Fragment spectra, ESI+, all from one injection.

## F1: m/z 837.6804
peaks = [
    (146.982, 10, "C2H5NaO4P+"),
    (654.617, 100),
    (778.609, 43, "C44H86NNaO6P+ (loss of C3H9N)"),
    (837.684, 3, "C47H95N2NaO6P+ precursor")
]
Likely the lipid SM 42:1;O2 (C47H95N2O6P, [M+Na]+). Estimated probability 0.83. Observed at 24.3 min.

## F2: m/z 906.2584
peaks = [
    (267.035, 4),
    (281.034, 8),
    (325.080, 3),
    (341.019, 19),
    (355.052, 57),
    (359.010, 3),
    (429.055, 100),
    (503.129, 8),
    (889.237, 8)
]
Reads as siloxane background ion. This scan alone may not settle the call. Estimated probability 0.93. Observed at 24.3 min.

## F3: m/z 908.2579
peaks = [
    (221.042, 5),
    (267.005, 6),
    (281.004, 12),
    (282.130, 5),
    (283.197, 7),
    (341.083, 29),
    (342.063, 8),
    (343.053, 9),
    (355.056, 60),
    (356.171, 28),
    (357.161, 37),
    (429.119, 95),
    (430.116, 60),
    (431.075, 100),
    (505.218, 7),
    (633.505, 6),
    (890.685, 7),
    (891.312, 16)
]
Reads as siloxane background ion. This scan alone may not settle the call. Estimated probability 0.93. Observed at 24.3 min.

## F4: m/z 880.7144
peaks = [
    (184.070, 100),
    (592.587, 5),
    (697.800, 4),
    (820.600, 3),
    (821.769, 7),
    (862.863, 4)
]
Tentative composition C52H99NO7P+. This scan alone may not settle the call. Observed at 24.3 min.

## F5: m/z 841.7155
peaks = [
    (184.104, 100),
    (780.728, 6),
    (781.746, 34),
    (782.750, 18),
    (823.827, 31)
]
Tentative composition C49H98N2O6P+. This scan alone may not settle the call. Much of the strong signal is not assigned to this ion. Observed at 24.4 min.

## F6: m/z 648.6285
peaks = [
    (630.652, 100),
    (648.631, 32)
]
Ion formula C42H82NO3+; adduct and structure open. This scan alone may not settle the call. Much of the strong signal is not assigned to this ion. Observed at 24.5 min.

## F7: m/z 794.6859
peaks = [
    (264.281, 46),
    (602.765, 4),
    (614.673, 100),
    (616.709, 14),
    (632.709, 26, "C44H90N+"),
    (669.724, 10),
    (670.733, 6)
]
Ion C48H92NO7+, likely [M+H-H2O]+ of C48H93NO8; structure open. This scan alone may not settle the call. Estimated probability 0.92. Observed at 24.6 min.

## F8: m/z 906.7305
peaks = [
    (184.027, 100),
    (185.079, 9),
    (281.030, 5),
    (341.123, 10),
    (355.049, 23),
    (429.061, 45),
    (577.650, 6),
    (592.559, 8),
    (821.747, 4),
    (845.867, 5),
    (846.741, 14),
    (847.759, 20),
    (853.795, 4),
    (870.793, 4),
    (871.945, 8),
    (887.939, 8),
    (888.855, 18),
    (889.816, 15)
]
Tentative composition C54H101NO7P+. This scan alone may not settle the call. Observed at 24.6 min.

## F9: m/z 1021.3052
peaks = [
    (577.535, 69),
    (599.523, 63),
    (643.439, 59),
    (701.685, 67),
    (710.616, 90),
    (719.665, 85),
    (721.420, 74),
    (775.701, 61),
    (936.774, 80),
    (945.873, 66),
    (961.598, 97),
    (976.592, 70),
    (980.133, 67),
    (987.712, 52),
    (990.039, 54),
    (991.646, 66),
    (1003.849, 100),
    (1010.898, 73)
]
Tentative composition C47H54N2NaO22+. This ion alone may not settle the call. Observed at 24.7 min.

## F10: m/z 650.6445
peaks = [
    (266.285, 17, "C18H36N+"),
    (284.295, 35, "C18H38NO+"),
    (302.306, 8, "C18H40NO2+"),
    (366.374, 3),
    (614.624, 7, "C42H80NO+ (loss of 2 H2O)"),
    (632.635, 100, "C42H82NO2+ (loss of H2O)"),
    (650.646, 3, "C42H84NO3+ precursor")
]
A weak lead: Cer 42:1;O2, C42H83NO3, [M+H]+. Estimated probability 0.67. Observed at 24.8 min.

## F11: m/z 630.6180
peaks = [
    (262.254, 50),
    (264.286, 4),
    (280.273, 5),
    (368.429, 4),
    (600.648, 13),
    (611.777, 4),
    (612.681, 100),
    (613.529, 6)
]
Tentative composition C42H80NO2+. Much of the strong signal is not assigned to this ion. Observed at 24.8 min.

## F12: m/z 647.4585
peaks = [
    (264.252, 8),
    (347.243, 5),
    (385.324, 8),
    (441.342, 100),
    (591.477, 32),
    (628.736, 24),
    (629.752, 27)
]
Ion formula C42H64O3P+; adduct and structure open. This scan alone may not settle the call. Observed at 24.9 min.

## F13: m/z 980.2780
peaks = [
    (221.069, 6),
    (267.084, 7, "C11H16NaO6+"),
    (280.980, 55),
    (299.012, 10),
    (325.031, 5, "C15H10NaO7+"),
    (340.965, 25),
    (355.023, 49),
    (359.035, 6),
    (415.071, 11),
    (429.029, 100),
    (501.902, 5),
    (503.081, 84),
    (576.457, 13),
    (577.453, 7),
    (920.777, 10),
    (921.895, 8),
    (961.970, 15),
    (963.023, 19)
]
Ion C45H51NNaO22+, likely [M+Na]+ of C45H51NO22; structure open. This scan alone may not settle the call. Estimated probability 0.87. Observed at 24.9 min.

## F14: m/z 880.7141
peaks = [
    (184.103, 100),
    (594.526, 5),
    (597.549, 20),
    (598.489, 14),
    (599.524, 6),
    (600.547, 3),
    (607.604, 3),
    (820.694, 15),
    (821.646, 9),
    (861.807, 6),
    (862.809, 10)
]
Tentative composition C52H99NO7P+. This scan alone may not settle the call. Observed at 24.9 min.

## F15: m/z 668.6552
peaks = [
    (95.085, 4),
    (252.269, 4, "C17H34N+"),
    (264.269, 35, "C18H34N+"),
    (265.253, 12, "C18H33O+"),
    (282.280, 55, "C18H36NO+"),
    (283.264, 36, "C18H35O2+"),
    (300.290, 56, "C18H38NO2+"),
    (311.295, 35, "C20H39O2+"),
    (318.301, 23, "C18H40NO3+"),
    (368.389, 17, "C24H50NO+"),
    (632.636, 21, "C42H82NO2+ (loss of 2 H2O)"),
    (650.645, 100, "C42H84NO3+ (loss of H2O)")
]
Likely the lipid Cer 42:0;O3 (C42H85NO4, [M+H]+). Estimated probability 0.75. Observed at 24.9 min.

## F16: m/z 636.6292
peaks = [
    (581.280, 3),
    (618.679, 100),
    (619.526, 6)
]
Tentative composition C41H82NO3+. This scan alone may not settle the call. Much of the strong signal is not assigned to this ion. Observed at 25.0 min.

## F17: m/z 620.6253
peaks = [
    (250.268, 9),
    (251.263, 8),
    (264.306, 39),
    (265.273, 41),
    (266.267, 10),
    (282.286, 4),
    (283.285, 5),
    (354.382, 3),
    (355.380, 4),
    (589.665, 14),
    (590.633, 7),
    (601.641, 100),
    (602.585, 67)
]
Tentative composition C41H80NO2+. What was isolated is the M+2 isotope of that ion. Observed at 25.0 min.

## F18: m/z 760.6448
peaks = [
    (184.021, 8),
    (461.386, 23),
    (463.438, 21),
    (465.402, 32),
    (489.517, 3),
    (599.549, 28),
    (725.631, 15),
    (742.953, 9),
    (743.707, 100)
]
Tentative composition C47H86NO6+. This scan alone may not settle the call. Observed at 25.0 min.

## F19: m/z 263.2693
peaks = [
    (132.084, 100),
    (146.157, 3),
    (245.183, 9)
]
Tentative composition C14H35N2O2+. This scan alone may not settle the call. Much of the strong signal is not assigned to this ion. Observed at 25.0 min.

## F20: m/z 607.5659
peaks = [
    (95.085, 33, "C7H11+"),
    (96.089, 2),
    (97.101, 17, "C7H13+"),
    (109.101, 25, "C8H13+"),
    (110.104, 1),
    (111.117, 10, "C8H15+"),
    (123.117, 16, "C9H15+"),
    (125.133, 2, "C9H17+"),
    (137.133, 8, "C10H17+"),
    (151.148, 3, "C11H19+"),
    (165.164, 2, "C12H21+"),
    (179.180, 1, "C13H23+"),
    (193.195, 1),
    (249.258, 5, "C18H33+"),
    (267.269, 17, "C18H35O+"),
    (268.272, 3),
    (495.266, 2),
    (607.566, 100, "C39H75O4+ precursor")
]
Ion formula C39H75O4+; adduct and structure open. Estimated probability 1.00. Observed at 25.0 min.

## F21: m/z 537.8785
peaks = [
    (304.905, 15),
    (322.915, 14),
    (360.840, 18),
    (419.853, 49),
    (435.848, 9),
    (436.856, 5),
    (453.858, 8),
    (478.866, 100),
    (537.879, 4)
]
Reads as inorganic or metal-containing ion. Estimated probability 0.80. Observed at 25.1 min.

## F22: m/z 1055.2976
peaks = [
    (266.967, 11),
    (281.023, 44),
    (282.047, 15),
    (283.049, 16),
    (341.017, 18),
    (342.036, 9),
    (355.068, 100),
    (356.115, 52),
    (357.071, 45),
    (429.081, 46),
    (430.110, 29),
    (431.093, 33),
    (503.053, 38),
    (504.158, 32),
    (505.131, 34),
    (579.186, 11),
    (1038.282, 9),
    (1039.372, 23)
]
Reads as siloxane background ion. This scan alone may not settle the call. Estimated probability 0.93. Observed at 25.1 min.

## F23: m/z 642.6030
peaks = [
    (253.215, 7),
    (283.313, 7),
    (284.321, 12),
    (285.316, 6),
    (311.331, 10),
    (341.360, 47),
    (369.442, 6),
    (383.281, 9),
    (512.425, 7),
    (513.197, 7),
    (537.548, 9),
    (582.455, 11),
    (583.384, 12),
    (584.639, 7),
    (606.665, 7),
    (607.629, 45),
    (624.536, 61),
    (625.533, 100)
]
Tentative composition C39H80NO5+. Observed at 25.2 min.

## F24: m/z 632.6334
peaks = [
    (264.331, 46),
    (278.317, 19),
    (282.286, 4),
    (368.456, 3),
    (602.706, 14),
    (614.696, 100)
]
Tentative composition C42H82NO2+. This scan alone may not settle the call. Much of the strong signal is not assigned to this ion. Observed at 25.2 min.

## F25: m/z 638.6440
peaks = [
    (266.285, 16, "C18H36N+"),
    (283.264, 8, "C18H35O2+"),
    (284.295, 33, "C18H38NO+"),
    (302.306, 7, "C18H40NO2+"),
    (311.295, 8, "C20H39O2+"),
    (354.374, 16, "C23H48NO+"),
    (602.625, 7, "C41H80NO+ (loss of 2 H2O)"),
    (620.635, 100, "C41H82NO2+ (loss of H2O)")
]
Likely the lipid Cer 41:0;O2 (C41H83NO3, [M+H]+). Estimated probability 0.82. Observed at 25.2 min.

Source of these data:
MS platform: LTQ Velos ETD
Sample: method: LC-MS/MS lipidomics positive mode; run type: pooled QC
Dataset: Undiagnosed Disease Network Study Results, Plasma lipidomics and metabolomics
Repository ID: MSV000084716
